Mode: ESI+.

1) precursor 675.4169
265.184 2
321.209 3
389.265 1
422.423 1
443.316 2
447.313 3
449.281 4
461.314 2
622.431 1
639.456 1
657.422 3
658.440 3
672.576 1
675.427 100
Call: Ion formula probably C40H60NaO7+. A better scan would help confirm this. RT 3.2 min.

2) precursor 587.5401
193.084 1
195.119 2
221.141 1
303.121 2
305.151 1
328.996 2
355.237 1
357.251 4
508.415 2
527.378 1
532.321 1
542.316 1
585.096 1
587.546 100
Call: Ion formula probably C36H72N2NaO2+. This ion alone may not settle the call. RT 3.1 min.

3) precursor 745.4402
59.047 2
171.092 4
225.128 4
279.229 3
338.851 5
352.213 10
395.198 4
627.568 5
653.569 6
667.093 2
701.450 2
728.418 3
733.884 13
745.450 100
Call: Precursor loses NH3 to 728.418, CO2 to 701.450. No confident formula. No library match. RT 3.0 min.

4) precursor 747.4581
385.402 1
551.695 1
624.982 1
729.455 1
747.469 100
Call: The ion is C40H68NaO11+. A better scan would help confirm this. RT 3.3 min.

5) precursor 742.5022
171.105 1
205.156 1
247.165 1
301.208 1
321.203 1 C19H29O4+
443.308 1
461.319 1
657.436 2 C39H61O8+ loss of CH11NO3
658.423 1 C38H60NO8+ loss of C2H12O3
675.440 1 C39H63O9+ loss of CH9NO2
742.511 100 precursor
Call: Ion formula probably C40H72NO11+. A better scan would help confirm this. RT 3.2 min.

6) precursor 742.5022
153.089 1 C9H13O2+
294.205 1 C17H28NO3+
349.254 1 C25H33O+
351.240 1
407.287 1
451.328 1
461.323 1 C28H45O5+
639.420 1 C39H59O7+ loss of CH13NO4
657.439 1 C39H61O8+ loss of CH11NO3
675.438 2 C39H63O9+ loss of CH9NO2
676.467 1 C35H66NO11+ loss of C5H6
742.510 100 precursor
Call: Ion formula probably C40H72NO11+. RT 3.3 min.

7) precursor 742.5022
125.098 3
247.168 4 C16H23O2+
349.235 5 C21H33O4+
429.292 2
449.282 2
461.327 4 C28H45O5+
479.334 3 C28H47O6+
657.440 13
658.442 7
659.433 2 C35H63O11+ loss of C5H9N
675.446 11 C39H63O9+ loss of CH9NO2
675.472 9 C36H67O11+ loss of C4H5N
676.448 12
742.512 100 precursor
Call: Ion formula probably C40H72NO11+. A better scan would help confirm this. RT 3.3 min.

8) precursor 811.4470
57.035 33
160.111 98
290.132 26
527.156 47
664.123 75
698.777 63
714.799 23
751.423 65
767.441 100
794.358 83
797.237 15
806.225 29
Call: Precursor loses C2H4O2 to 751.423. Small ions: 57.035 C3H5O+. No confident formula. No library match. RT 3.0 min.

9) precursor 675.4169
107.083 4
125.093 7 C6H14NaO+
133.098 4
149.098 4
157.069 6
167.110 5
168.110 6
175.109 4 C10H16NaO+
303.193 8
417.285 4 C22H41O7+
429.280 5
462.288 5
542.348 5
675.418 100 precursor
Call: Ion formula probably C40H60NaO7+. A better scan would help confirm this. RT 3.2 min.

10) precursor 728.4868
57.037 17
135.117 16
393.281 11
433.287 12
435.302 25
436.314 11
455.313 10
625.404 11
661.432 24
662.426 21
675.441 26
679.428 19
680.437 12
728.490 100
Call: Small ions: 135.117 C10H15+. Ranked ion formulas (unconfirmed): C46H66NO6+, score 0.11. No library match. RT 3.2 min.

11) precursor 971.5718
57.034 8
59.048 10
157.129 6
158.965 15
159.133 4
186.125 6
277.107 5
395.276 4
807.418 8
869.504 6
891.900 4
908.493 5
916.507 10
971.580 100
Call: Small ions: 59.048 C3H7O+, 57.034 C3H5O+. No confident formula. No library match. RT 3.1 min.

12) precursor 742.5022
265.174 2
349.242 3
407.269 2 C31H35+
449.298 2
461.321 5 C28H45O5+
462.325 2
515.326 2
639.427 2 C39H59O7+ loss of CH13NO4
657.437 11 C39H61O8+ loss of CH11NO3
658.435 6 C38H60NO8+ loss of C2H12O3
675.448 14 C39H63O9+ loss of CH9NO2
676.450 5
693.463 3
742.510 100 precursor
Call: Ion formula probably C40H72NO11+. RT 3.2 min.

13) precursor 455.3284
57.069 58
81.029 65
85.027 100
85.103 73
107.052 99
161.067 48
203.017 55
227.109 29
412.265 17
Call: Ion formula probably C24H48NaO6+. A better scan would help confirm this. Much of the strong signal is not assigned to this ion. RT 2.9 min.

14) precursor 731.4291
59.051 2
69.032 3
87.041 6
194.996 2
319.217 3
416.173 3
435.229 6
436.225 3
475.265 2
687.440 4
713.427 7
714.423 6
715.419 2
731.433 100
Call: Precursor loses CO2 to 687.440. No confident formula. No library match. RT 3.0 min.

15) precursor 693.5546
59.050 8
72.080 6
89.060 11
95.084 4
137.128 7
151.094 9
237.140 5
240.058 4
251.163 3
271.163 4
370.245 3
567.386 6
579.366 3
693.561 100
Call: Small ions: 89.060 C4H9O2+, 72.080 C4H10N+, 59.050 C3H7O+. No confident formula. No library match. RT 2.9 min.

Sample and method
Sample origin: Antarctic bacteria
MS platform: Agilent QTOF
Medium: ISP4
Treatment: untreated control
Dataset: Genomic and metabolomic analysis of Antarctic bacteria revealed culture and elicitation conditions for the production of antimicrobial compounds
